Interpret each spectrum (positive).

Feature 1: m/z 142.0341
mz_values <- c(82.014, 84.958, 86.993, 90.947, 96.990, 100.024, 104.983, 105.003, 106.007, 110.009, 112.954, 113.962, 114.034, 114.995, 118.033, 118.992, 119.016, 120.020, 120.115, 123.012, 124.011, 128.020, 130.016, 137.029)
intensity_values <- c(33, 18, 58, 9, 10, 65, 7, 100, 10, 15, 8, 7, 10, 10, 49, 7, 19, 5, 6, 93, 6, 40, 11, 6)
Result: Precursor loses C2H2O to 100.024, C2H4O2 to 82.014. No formula scored well. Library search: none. Elutes at 0.4 min.

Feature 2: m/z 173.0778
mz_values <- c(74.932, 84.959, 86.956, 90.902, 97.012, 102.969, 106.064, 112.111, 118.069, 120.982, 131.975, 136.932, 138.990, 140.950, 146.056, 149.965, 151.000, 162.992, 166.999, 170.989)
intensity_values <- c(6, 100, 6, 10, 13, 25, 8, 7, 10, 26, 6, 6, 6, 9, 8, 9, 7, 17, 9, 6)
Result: Small ions: 106.064 C7H8N+. No formula scored well. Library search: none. Elutes at 0.7 min.

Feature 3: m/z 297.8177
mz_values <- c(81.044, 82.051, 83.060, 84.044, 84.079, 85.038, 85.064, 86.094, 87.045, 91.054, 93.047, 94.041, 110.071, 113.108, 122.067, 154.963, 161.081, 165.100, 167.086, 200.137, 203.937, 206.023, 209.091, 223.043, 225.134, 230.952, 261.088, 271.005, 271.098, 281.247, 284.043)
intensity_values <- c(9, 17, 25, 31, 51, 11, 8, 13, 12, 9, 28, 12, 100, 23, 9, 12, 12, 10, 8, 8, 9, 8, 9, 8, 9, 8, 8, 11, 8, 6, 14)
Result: Small ions: 91.054 C7H7+, 87.045 C4H7O2+, 85.038 C3H5N2O+, 84.079 C5H10N+, 84.044 C4H6NO+, 83.060 C4H7N2+, 81.044 C4H5N2+. No formula scored well. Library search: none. Elutes at 2.2 min.

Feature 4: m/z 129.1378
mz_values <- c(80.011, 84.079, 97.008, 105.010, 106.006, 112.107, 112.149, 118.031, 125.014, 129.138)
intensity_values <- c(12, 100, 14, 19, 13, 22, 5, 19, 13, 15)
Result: Ion formula C7H17N2+; adduct and structure open. A better scan would help confirm this. Elutes at 2.2 min.

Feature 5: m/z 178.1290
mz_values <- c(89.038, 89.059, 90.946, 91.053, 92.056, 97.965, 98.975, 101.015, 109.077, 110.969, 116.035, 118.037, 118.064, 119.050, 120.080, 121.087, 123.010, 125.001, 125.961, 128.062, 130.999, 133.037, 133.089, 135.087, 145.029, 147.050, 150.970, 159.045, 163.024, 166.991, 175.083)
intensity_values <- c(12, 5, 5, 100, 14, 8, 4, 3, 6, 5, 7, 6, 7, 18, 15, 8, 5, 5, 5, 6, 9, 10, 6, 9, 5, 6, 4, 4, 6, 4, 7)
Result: No formula scored well. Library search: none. Elutes at 2.3 min.

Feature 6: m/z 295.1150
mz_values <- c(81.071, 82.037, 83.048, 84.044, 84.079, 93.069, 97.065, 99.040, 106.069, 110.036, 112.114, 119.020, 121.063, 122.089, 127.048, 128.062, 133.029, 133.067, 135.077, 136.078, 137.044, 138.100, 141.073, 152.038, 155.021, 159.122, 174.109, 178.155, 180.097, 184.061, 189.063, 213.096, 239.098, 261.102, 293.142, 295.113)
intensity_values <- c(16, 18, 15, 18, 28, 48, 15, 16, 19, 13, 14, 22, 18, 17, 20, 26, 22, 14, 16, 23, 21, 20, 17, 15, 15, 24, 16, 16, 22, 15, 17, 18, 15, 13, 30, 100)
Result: Small ions: 97.065 C6H9O+, 93.069 C7H9+, 84.079 C5H10N+, 84.044 C4H6NO+. No formula scored well. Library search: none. Elutes at 2.3 min.

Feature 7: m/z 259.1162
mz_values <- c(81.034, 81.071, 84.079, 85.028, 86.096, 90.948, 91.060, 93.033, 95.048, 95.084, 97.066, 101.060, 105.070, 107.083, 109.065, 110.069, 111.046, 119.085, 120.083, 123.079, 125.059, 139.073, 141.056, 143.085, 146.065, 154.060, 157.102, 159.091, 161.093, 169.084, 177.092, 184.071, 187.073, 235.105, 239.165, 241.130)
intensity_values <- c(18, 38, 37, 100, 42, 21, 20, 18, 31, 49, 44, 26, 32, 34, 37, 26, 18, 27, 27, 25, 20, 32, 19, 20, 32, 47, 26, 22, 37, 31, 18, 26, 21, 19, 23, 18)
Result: Small ions: 154.060 C6H8N3O2+, 119.085 C9H11+, 109.065 C7H9O+, 105.070 C8H9+, 101.060 C5H9O2+, 86.096 C5H12N+, 85.028 C4H5O2+, 81.034 C5H5O+. No formula scored well. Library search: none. Elutes at 2.3 min.

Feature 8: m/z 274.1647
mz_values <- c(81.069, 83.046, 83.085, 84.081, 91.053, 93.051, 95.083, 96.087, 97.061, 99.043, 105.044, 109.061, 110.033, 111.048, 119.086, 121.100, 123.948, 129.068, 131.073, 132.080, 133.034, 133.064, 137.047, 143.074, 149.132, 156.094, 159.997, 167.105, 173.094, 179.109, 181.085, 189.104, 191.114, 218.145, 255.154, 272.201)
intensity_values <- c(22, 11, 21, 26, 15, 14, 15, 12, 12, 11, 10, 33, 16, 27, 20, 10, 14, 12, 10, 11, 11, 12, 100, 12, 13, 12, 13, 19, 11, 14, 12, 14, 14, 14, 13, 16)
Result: Small ions: 121.100 C9H13+, 84.081 C5H10N+, 83.085 C6H11+, 81.069 C6H9+. No formula scored well. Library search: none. Elutes at 2.4 min.

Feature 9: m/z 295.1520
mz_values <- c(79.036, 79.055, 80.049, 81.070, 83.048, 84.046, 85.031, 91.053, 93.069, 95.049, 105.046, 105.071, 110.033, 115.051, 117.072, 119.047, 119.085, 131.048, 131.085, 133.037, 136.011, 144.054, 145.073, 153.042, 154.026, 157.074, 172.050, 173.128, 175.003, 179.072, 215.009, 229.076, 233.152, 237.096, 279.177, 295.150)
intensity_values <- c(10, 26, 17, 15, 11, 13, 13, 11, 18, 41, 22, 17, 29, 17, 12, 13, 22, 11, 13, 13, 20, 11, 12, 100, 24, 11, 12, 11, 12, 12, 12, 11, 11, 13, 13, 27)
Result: Small ions: 144.054 C8H6N3+, 131.085 C10H11+, 119.085 C9H11+, 95.049 C6H7O+, 93.069 C7H9+, 81.070 C6H9+, 80.049 C5H6N+. No formula scored well. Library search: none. Elutes at 2.5 min.

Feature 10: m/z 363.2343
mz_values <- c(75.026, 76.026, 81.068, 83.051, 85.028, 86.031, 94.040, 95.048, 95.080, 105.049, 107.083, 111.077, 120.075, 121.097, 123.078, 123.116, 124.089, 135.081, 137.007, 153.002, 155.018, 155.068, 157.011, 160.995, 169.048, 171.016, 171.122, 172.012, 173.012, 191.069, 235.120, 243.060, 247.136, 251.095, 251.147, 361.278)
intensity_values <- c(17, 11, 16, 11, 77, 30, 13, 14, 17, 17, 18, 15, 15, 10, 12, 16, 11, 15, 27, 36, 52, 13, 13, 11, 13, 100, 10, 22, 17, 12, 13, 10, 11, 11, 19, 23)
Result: Small ions: 135.081 C9H11O+, 123.116 C9H15+, 85.028 C4H5O2+. No formula scored well. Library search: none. Elutes at 2.6 min.

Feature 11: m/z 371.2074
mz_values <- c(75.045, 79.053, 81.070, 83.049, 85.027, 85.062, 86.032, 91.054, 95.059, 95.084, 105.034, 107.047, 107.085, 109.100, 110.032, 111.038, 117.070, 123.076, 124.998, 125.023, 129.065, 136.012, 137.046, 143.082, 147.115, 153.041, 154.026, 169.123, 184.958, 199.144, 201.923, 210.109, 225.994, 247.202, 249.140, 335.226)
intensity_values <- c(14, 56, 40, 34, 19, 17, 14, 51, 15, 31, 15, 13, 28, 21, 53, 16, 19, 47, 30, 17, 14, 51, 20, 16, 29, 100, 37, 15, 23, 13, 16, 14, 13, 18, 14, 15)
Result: Small ions: 117.070 C9H9+, 109.100 C8H13+, 107.085 C8H11+, 91.054 C7H7+, 83.049 C5H7O+, 81.070 C6H9+. No formula scored well. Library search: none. Elutes at 2.7 min.

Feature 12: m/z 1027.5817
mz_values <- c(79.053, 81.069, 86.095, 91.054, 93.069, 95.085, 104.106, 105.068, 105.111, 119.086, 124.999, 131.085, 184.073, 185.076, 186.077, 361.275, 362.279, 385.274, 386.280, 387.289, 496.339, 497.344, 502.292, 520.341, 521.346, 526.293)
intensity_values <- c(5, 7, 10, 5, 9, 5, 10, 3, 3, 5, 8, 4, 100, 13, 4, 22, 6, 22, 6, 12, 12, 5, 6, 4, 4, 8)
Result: Small ions: 104.106 C5H14NO+, 95.085 C7H11+, 93.069 C7H9+, 91.054 C7H7+, 86.095 C5H12N+, 81.069 C6H9+. No formula scored well. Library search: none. Elutes at 2.9 min.

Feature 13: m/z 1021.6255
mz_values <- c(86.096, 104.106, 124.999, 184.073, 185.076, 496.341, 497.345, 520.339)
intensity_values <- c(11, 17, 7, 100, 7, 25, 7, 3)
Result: Small ions: 104.106 C5H14NO+, 86.096 C5H12N+. No formula scored well. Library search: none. Elutes at 2.9 min.

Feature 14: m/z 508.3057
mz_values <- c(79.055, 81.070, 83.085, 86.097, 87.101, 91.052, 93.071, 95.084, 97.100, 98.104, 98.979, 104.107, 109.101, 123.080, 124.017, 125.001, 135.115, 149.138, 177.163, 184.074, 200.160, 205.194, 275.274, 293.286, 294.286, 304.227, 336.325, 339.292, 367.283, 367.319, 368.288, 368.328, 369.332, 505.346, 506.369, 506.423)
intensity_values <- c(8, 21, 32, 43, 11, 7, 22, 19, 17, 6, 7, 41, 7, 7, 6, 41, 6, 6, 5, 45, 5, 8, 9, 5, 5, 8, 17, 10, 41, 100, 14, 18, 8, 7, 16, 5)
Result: Ion formula C24H47NO8P+; adduct and structure open. A better scan would help confirm this. Elutes at 3.2 min.
Fragment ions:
- m/z 81.070 C6H9+
- m/z 83.085 C6H11+
- m/z 86.097 C5H12N+
- m/z 95.084 C7H11+
- m/z 97.100 C7H13+
- m/z 104.107 C5H14NO+
- m/z 109.101 C8H13+
- m/z 123.080 C8H11O+
- m/z 177.163 C13H21+
- m/z 205.194 C15H25+
- m/z 336.325 C22H42NO+ (C2H5O7P lost)
- m/z 367.283 C22H39O4+ (C2H8NO4P lost)
- m/z 367.319 C23H43O3+ (CH4NO5P lost)

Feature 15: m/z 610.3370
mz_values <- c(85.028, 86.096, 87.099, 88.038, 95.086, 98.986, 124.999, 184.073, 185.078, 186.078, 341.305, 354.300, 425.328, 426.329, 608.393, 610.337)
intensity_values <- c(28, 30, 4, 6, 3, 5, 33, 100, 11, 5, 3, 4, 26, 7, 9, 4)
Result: Tentatively the lipid PS 22:1;O (C28H52NO11P, [M+H]+). Elutes at 3.3 min.
Fragment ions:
- m/z 85.028 C4H5O2+
- m/z 86.096 C5H12N+
- m/z 88.038 C3H6NO2+
- m/z 610.337 C28H53NO11P+ (precursor)

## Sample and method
Organism or sample type: Mus musculus
MS platform: maXis
Preparation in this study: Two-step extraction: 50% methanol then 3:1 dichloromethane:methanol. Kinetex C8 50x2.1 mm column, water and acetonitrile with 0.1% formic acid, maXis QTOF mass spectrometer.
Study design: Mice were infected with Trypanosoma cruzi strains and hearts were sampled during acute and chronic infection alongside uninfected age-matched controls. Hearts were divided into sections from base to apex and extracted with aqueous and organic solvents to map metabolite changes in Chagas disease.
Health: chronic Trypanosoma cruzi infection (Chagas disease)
Material: heart tissue
Data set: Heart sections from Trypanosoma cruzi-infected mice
